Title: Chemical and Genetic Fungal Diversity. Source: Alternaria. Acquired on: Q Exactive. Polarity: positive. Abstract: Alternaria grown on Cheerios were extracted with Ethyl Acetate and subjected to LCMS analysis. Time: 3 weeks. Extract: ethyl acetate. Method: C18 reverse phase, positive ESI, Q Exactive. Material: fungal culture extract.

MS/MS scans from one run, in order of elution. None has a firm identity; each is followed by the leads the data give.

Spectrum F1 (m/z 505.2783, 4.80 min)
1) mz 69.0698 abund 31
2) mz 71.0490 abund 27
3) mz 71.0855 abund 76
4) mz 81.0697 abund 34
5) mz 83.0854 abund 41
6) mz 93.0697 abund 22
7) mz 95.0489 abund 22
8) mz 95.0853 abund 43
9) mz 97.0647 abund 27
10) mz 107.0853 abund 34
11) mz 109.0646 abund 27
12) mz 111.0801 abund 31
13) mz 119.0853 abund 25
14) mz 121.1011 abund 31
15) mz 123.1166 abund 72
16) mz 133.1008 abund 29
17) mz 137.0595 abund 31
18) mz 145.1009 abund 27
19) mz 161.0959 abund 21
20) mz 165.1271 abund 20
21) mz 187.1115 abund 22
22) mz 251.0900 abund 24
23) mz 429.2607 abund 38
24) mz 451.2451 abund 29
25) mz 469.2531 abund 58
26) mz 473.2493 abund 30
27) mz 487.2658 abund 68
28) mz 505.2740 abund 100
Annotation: Fragments with one fitting formula: 165.1271 C11H17O+, 145.1009 C11H13+, 137.0595 C8H9O2+, 119.0853 C9H11+, 111.0801 C7H11O+, 109.0646 C7H9O+, 107.0853 C8H11+, 97.0647 C6H9O+, 95.0853 C7H11+, 95.0489 C6H7O+, 93.0697 C7H9+, 83.0854 C6H11+, 81.0697 C6H9+, 71.0855 C5H11+, 71.0490 C4H7O+, 69.0698 C5H9+.

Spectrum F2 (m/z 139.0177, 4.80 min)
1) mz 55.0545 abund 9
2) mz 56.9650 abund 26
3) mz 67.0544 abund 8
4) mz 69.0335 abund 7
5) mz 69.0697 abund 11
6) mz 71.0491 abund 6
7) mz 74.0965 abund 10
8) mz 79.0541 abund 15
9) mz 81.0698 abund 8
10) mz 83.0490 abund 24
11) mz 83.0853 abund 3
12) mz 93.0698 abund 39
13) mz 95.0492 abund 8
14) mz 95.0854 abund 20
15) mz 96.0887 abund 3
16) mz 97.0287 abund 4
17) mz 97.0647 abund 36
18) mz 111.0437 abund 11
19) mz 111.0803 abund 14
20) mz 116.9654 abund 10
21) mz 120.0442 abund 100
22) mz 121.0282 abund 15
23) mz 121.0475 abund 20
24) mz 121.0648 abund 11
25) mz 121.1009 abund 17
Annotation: Probably not a sample metabolite as such: calcium adduct ion, CaC4H7N2O+. A better scan would help confirm this.

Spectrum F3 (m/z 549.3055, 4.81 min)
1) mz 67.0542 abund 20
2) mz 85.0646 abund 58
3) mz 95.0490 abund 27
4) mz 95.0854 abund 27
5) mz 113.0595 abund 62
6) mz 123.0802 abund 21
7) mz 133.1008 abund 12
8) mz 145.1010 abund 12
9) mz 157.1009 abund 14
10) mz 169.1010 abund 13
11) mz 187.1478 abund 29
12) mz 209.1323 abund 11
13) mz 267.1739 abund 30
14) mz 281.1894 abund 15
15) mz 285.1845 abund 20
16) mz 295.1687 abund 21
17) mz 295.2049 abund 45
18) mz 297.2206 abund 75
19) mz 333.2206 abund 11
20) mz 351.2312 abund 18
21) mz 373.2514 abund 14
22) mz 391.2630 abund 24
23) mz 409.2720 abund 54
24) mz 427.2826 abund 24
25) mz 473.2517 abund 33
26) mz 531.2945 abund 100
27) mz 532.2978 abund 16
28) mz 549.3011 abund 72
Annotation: Ranked ion formulas (unconfirmed): C30H45O9+ (score 0.65, explains 97%); C31H41N4O5+ (score 0.11, explains 92%). If C30H45O9+: peaks explained: 531.2945 C30H43O8+, 473.2517 C27H37O7+, 427.2826 C27H39O4+, 409.2720 C27H37O3+, 391.2630 C27H35O2+, 373.2514 C27H33O+, 351.2312 C24H31O2+, 297.2206 C21H29O+, 295.2049 C21H27O+, 295.1687 C20H23O2+, 285.1845 C19H25O2+, 281.1894 C20H25O+, 267.1739 C19H23O+, 209.1323 C16H17+, 187.1478 C14H19+, 169.1010 C13H13+, 157.1009 C12H13+, 145.1010 C11H13+, 123.0802 C8H11O+, 113.0595 C6H9O2+, 95.0854 C7H11+, 95.0490 C6H7O+, 85.0646 C5H9O+, 67.0542 C5H7+. Precursor loses H2O to 531.2945.

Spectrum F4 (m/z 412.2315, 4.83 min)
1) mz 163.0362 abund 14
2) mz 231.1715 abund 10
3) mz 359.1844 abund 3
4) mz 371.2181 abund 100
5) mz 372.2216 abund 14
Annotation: Ion C21H34NO7+, likely [M+NH4]+ of C21H30O7; structure open. Much of the strong signal is not assigned to this ion.

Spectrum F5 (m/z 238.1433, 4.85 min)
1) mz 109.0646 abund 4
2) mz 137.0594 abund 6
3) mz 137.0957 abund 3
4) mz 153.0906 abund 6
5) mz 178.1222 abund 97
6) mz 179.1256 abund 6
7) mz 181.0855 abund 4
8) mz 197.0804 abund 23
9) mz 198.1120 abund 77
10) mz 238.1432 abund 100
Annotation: Tentative composition C13H20NO3+.
Peak assignments: 238.1432 C13H20NO3+ precursor | 198.1120 C10H16NO3+ (loss of C3H4) | 181.0855 C10H13O3+ (loss of C3H7N) | 178.1222 C11H16NO+ (loss of C2H4O2) | 153.0906 C9H13O2+ (loss of C4H7NO) | 137.0594 C8H9O2+ | 109.0646 C7H9O+

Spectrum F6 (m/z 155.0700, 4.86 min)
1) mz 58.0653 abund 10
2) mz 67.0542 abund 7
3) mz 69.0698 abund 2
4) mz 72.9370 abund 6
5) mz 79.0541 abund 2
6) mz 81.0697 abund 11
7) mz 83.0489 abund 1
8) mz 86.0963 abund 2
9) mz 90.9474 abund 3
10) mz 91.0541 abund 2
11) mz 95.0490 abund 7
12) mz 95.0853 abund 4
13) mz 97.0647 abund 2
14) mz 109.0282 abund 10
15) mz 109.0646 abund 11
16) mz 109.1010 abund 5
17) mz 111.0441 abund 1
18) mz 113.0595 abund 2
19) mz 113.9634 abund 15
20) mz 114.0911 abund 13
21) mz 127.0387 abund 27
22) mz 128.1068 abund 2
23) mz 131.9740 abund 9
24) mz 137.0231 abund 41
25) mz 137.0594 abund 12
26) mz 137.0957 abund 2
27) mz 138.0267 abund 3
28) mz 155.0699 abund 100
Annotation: Ion C8H11O3+, likely [M+H]+ of C8H10O3; structure open.

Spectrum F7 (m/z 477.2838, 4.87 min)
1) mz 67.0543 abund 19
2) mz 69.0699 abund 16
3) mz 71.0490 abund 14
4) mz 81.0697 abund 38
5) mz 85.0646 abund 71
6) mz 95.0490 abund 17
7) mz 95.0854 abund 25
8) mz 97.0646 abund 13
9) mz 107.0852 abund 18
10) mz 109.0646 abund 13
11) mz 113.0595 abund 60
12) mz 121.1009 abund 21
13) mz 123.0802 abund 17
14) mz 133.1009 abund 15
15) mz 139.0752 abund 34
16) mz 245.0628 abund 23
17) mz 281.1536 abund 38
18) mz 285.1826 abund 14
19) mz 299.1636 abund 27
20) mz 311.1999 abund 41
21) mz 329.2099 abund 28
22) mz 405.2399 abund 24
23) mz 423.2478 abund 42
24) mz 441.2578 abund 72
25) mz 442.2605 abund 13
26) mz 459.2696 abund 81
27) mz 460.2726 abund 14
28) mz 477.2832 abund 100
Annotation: The ion is C27H41O7+.
Peak assignments: 477.2832 C27H41O7+ precursor | 329.2099 C21H29O3+ | 311.1999 C21H27O2+ | 299.1636 C19H23O3+ | 139.0752 C8H11O2+ | 123.0802 C8H11O+ | 113.0595 C6H9O2+ | 109.0646 C7H9O+ | 107.0852 C8H11+ | 97.0646 C6H9O+ | 95.0854 C7H11+ | 95.0490 C6H7O+ | 85.0646 C5H9O+ | 81.0697 C6H9+ | 71.0490 C4H7O+ | 69.0699 C5H9+ | 67.0543 C5H7+

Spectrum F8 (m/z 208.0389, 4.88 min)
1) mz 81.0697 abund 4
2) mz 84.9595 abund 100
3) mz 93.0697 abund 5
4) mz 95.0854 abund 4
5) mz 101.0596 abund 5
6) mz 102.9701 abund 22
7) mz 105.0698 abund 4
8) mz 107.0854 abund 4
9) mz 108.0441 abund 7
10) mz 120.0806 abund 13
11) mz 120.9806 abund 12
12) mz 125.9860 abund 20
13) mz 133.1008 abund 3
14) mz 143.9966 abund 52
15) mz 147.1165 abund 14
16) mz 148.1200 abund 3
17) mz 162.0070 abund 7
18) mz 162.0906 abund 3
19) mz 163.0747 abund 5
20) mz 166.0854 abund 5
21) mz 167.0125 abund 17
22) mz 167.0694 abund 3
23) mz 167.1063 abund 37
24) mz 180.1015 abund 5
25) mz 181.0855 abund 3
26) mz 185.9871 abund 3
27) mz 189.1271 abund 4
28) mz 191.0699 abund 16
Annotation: Probably not a sample metabolite as such: calcium adduct ion, CaC7H10N3O2+.

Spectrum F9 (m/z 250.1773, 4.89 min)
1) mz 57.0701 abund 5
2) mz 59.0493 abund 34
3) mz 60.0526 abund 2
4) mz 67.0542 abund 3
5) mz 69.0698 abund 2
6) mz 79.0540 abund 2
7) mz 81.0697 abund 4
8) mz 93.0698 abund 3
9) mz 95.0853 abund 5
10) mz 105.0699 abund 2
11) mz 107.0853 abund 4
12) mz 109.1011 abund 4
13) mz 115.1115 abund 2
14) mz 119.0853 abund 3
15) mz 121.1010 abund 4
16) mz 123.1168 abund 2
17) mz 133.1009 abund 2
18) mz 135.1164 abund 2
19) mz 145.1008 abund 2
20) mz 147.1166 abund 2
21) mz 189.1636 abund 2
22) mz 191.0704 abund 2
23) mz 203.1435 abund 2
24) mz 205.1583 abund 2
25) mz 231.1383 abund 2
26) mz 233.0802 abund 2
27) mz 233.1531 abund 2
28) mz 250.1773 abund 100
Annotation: [M+Na]+ of C13H25NO2; a weak lead is 13-aminotridec-8-enoic acid, NCCCCC=CCCCCCCC(=O)O or something close to it. Another ion of the same compound would help confirm this.
Peak assignments: 250.1773 C13H25NNaO2+ precursor | 147.1166 C11H15+ | 145.1008 C11H13+ | 135.1164 C10H15+ | 119.0853 C9H11+ | 115.1115 C7H15O+ | 109.1011 C8H13+ | 107.0853 C8H11+ | 105.0699 C8H9+ | 95.0853 C7H11+ | 93.0698 C7H9+ | 81.0697 C6H9+ | 79.0540 C6H7+ | 69.0698 C5H9+ | 67.0542 C5H7+ | 59.0493 C3H7O+ | 57.0701 C4H9+

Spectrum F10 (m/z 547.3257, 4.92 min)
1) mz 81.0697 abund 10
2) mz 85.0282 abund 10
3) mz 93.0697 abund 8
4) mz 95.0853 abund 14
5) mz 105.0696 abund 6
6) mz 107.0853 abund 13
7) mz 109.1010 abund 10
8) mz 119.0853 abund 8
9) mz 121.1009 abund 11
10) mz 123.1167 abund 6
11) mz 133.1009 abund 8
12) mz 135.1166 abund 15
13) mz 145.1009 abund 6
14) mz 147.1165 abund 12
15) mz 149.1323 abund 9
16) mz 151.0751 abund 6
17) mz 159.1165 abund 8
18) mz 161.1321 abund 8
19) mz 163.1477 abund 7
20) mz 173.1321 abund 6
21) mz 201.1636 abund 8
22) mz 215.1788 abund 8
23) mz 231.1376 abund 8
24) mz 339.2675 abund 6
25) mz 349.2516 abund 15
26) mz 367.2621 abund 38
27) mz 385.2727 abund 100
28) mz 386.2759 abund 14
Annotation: Ion C31H47O8+, likely [M+H]+ of C31H46O8; structure open.
Peak assignments: 385.2727 C25H37O3+ | 367.2621 C25H35O2+ | 349.2516 C25H33O+ | 339.2675 C24H35O+ | 231.1376 C15H19O2+ | 215.1788 C16H23+ | 201.1636 C15H21+ | 173.1321 C13H17+ | 163.1477 C12H19+ | 161.1321 C12H17+ | 159.1165 C12H15+ | 151.0751 C9H11O2+ | 149.1323 C11H17+ | 147.1165 C11H15+ | 145.1009 C11H13+ | 135.1166 C10H15+ | 119.0853 C9H11+ | 109.1010 C8H13+ | 107.0853 C8H11+ | 105.0696 C8H9+ | 95.0853 C7H11+ | 93.0697 C7H9+ | 85.0282 C4H5O2+ | 81.0697 C6H9+

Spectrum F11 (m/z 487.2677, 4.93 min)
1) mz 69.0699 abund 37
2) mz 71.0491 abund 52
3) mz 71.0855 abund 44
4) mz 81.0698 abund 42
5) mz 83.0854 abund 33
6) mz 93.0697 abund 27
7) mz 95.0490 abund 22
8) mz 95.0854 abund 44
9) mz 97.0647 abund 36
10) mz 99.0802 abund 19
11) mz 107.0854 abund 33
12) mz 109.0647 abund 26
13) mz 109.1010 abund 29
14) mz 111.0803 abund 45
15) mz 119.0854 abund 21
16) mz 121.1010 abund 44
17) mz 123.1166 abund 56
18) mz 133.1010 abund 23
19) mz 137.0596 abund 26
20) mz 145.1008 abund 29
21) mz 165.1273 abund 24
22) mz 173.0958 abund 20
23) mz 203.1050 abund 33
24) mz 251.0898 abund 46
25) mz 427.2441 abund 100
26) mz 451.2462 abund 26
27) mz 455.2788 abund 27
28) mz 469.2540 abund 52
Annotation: Precursor loses 2 H2O to 451.2462. Fragments with one fitting formula: 165.1273 C11H17O+, 145.1008 C11H13+, 137.0596 C8H9O2+, 119.0854 C9H11+, 111.0803 C7H11O+, 109.1010 C8H13+, 109.0647 C7H9O+, 107.0854 C8H11+, 99.0802 C6H11O+, 97.0647 C6H9O+, 95.0854 C7H11+, 95.0490 C6H7O+, 93.0697 C7H9+, 83.0854 C6H11+, 81.0698 C6H9+, 71.0855 C5H11+, 71.0491 C4H7O+, 69.0699 C5H9+.

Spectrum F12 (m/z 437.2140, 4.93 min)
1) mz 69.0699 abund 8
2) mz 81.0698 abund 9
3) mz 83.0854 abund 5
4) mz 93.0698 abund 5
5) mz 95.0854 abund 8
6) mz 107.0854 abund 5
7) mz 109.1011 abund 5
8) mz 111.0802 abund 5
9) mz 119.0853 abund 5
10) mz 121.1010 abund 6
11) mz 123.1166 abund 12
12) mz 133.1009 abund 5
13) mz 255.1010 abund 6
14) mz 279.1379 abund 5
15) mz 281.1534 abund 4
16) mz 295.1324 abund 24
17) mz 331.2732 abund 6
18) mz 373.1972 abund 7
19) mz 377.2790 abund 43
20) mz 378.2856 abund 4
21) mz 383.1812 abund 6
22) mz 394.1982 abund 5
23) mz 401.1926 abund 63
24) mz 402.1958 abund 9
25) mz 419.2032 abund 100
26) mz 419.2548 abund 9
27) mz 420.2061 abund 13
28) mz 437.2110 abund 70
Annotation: Precursor loses H2O to 419.2032, 2 H2O to 401.1926. Fragments with one fitting formula: 109.1011 C8H13+, 107.0854 C8H11+, 95.0854 C7H11+, 83.0854 C6H11+, 81.0698 C6H9+, 69.0699 C5H9+.

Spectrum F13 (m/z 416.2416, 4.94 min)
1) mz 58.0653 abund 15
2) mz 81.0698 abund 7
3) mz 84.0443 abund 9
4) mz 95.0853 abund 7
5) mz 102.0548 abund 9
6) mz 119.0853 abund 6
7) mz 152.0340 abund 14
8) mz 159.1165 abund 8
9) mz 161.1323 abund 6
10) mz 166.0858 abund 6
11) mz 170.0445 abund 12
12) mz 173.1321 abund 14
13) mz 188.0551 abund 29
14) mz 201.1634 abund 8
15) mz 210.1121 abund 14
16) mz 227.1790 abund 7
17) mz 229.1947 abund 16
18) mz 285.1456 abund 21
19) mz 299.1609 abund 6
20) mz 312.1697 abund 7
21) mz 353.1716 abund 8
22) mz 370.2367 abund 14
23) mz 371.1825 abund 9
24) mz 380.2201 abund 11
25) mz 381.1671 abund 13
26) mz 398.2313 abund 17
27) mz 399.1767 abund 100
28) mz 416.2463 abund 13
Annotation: Ion C24H34NO5+, likely [M+H]+ of C24H33NO5; structure open.
Peak assignments: 416.2463 C24H34NO5+ precursor | 398.2313 C24H32NO4+ (loss of H2O) | 380.2201 C24H30NO3+ (loss of 2 H2O) | 370.2367 C23H32NO3+ (loss of CH2O2) | 229.1947 C17H25+ | 227.1790 C17H23+ | 210.1121 C11H16NO3+ | 201.1634 C15H21+ | 188.0551 C7H10NO5+ | 173.1321 C13H17+ | 170.0445 C7H8NO4+ | 166.0858 C9H12NO2+ | 161.1323 C12H17+ | 159.1165 C12H15+ | 152.0340 C7H6NO3+ | 119.0853 C9H11+ | 102.0548 C4H8NO2+ | 95.0853 C7H11+ | 84.0443 C4H6NO+ | 81.0698 C6H9+ | 58.0653 C3H8N+

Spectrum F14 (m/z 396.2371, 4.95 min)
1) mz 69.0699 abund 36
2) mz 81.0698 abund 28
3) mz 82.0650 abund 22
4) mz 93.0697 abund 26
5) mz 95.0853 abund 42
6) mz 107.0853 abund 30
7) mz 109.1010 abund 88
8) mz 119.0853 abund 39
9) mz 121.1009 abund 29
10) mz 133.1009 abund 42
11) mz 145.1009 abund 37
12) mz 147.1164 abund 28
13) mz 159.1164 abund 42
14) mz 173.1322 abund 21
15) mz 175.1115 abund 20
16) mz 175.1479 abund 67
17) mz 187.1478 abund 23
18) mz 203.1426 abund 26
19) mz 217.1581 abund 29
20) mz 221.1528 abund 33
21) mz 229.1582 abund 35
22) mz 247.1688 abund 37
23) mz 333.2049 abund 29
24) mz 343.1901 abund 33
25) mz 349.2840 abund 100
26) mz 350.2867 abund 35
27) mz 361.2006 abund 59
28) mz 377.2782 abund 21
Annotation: Tentative composition C21H34NO6+.
Peak assignments: 361.2006 C21H29O5+ (loss of H2O + NH3) | 343.1901 C21H27O4+ (loss of 2 H2O + NH3) | 333.2049 C20H29O4+ (loss of CH5NO2) | 247.1688 C16H23O2+ | 229.1582 C16H21O+ | 221.1528 C14H21O2+ | 217.1581 C15H21O+ | 203.1426 C14H19O+ | 187.1478 C14H19+ | 175.1479 C13H19+ | 175.1115 C12H15O+ | 173.1322 C13H17+ | 159.1164 C12H15+ | 147.1164 C11H15+ | 145.1009 C11H13+ | 119.0853 C9H11+ | 109.1010 C8H13+ | 107.0853 C8H11+ | 95.0853 C7H11+ | 93.0697 C7H9+ | 81.0698 C6H9+ | 69.0699 C5H9+

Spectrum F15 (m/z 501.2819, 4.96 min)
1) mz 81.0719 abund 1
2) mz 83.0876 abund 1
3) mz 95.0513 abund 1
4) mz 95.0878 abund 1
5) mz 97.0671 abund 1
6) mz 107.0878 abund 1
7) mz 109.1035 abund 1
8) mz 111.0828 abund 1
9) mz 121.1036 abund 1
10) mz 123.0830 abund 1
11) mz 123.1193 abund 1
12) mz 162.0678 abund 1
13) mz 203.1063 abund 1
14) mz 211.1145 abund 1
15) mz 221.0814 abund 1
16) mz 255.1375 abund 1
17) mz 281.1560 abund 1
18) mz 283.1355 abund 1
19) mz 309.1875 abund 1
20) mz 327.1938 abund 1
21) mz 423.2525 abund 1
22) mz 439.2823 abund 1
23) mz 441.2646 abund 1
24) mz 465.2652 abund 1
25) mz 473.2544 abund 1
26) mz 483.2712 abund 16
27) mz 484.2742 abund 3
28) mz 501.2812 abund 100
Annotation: Ion C27H42NaO7+, likely [M+Na]+ of C27H42O7; structure open. A better scan would help confirm this.
Peak assignments: 501.2812 C27H42NaO7+ precursor | 483.2712 C27H40NaO6+ (loss of H2O) | 423.2525 C27H35O4+ (loss of H7NaO3) | 327.1938 C21H27O3+ | 255.1375 C17H19O2+ | 203.1063 C13H15O2+

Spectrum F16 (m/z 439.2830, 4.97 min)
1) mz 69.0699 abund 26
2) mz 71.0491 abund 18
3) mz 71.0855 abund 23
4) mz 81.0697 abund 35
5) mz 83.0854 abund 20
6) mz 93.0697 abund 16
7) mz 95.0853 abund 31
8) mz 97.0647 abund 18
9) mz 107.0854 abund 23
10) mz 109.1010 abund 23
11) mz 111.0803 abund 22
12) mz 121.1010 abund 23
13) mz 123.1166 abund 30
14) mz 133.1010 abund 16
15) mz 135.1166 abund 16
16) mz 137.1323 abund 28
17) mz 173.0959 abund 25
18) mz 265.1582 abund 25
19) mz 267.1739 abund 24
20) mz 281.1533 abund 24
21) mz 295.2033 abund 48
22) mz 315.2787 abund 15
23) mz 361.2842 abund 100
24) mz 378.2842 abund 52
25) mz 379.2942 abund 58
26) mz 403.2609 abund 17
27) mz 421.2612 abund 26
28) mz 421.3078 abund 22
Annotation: The ion is C28H39O4+. A better scan would help confirm this.
Peak assignments: 403.2609 C28H35O2+ (loss of 2 H2O) | 281.1533 C19H21O2+ | 267.1739 C19H23O+ | 265.1582 C19H21O+ | 173.0959 C12H13O+ | 137.1323 C10H17+ | 135.1166 C10H15+ | 111.0803 C7H11O+ | 109.1010 C8H13+ | 107.0854 C8H11+ | 97.0647 C6H9O+ | 95.0853 C7H11+ | 93.0697 C7H9+ | 83.0854 C6H11+ | 81.0697 C6H9+ | 71.0855 C5H11+ | 71.0491 C4H7O+ | 69.0699 C5H9+

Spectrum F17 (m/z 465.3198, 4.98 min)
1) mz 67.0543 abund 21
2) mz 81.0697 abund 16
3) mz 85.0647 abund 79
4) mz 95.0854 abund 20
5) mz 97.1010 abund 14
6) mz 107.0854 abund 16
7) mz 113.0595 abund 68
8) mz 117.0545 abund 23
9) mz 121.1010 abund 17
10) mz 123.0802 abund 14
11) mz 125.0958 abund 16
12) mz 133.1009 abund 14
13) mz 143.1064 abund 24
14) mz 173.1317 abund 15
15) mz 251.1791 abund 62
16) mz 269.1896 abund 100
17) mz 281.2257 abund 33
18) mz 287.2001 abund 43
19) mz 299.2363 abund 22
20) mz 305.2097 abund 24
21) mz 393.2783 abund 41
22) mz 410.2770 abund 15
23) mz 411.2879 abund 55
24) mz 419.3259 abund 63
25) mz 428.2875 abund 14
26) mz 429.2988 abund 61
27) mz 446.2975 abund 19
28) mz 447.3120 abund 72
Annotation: Precursor loses 2 H2O to 429.2988, 3 H2O to 411.2879. Fragments with one fitting formula: 173.1317 C13H17+, 143.1064 C8H15O2+, 125.0958 C8H13O+, 123.0802 C8H11O+, 117.0545 C5H9O3+, 113.0595 C6H9O2+, 107.0854 C8H11+, 97.1010 C7H13+, 95.0854 C7H11+, 85.0647 C5H9O+, 81.0697 C6H9+, 67.0543 C5H7+.

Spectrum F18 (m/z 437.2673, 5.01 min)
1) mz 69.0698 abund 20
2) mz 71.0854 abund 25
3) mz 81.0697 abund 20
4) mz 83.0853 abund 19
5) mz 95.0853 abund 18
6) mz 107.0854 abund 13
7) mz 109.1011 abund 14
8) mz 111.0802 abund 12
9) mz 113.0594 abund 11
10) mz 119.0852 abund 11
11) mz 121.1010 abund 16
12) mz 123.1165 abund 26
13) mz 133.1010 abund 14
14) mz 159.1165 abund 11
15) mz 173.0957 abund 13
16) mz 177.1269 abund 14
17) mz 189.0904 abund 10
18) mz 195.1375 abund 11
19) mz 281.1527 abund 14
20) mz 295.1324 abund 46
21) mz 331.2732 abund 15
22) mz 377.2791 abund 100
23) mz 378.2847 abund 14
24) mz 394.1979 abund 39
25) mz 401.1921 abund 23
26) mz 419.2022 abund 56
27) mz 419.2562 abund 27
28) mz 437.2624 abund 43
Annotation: The ion is C28H37O4+. May be an in-source fragment.
Peak assignments: 419.2562 C28H35O3+ (loss of H2O) | 295.1324 C19H19O3+ | 281.1527 C19H21O2+ | 195.1375 C12H19O2+ | 189.0904 C12H13O2+ | 177.1269 C12H17O+ | 173.0957 C12H13O+ | 159.1165 C12H15+ | 119.0852 C9H11+ | 113.0594 C6H9O2+ | 111.0802 C7H11O+ | 109.1011 C8H13+ | 107.0854 C8H11+ | 95.0853 C7H11+ | 83.0853 C6H11+ | 81.0697 C6H9+ | 71.0854 C5H11+ | 69.0698 C5H9+

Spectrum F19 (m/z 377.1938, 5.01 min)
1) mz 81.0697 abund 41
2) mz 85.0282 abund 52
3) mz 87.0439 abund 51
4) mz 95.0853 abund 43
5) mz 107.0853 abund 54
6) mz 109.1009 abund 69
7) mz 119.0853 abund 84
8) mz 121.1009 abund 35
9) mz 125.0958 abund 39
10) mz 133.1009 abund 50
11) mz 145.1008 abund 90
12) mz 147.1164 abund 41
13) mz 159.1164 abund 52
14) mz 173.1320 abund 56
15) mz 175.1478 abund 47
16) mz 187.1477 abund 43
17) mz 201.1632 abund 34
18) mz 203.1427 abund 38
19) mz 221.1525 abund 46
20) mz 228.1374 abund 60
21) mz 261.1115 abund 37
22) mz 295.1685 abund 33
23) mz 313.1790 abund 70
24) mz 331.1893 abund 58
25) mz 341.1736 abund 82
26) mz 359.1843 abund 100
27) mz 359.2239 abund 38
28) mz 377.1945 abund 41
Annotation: Ion C21H29O6+, likely [M+H]+ of C21H28O6; structure open.
Peak assignments: 377.1945 C21H29O6+ precursor | 359.1843 C21H27O5+ (loss of H2O) | 341.1736 C21H25O4+ (loss of 2 H2O) | 331.1893 C20H27O4+ (loss of CH2O2) | 313.1790 C20H25O3+ (loss of CH2O2 + H2O) | 295.1685 C20H23O2+ (loss of CH6O4) | 261.1115 C15H17O4+ | 221.1525 C14H21O2+ | 203.1427 C14H19O+ | 201.1632 C15H21+ | 187.1477 C14H19+ | 175.1478 C13H19+ | 173.1320 C13H17+ | 159.1164 C12H15+ | 147.1164 C11H15+ | 145.1008 C11H13+ | 125.0958 C8H13O+ | 119.0853 C9H11+ | 109.1009 C8H13+ | 107.0853 C8H11+ | 95.0853 C7H11+ | 87.0439 C4H7O2+ | 85.0282 C4H5O2+ | 81.0697 C6H9+
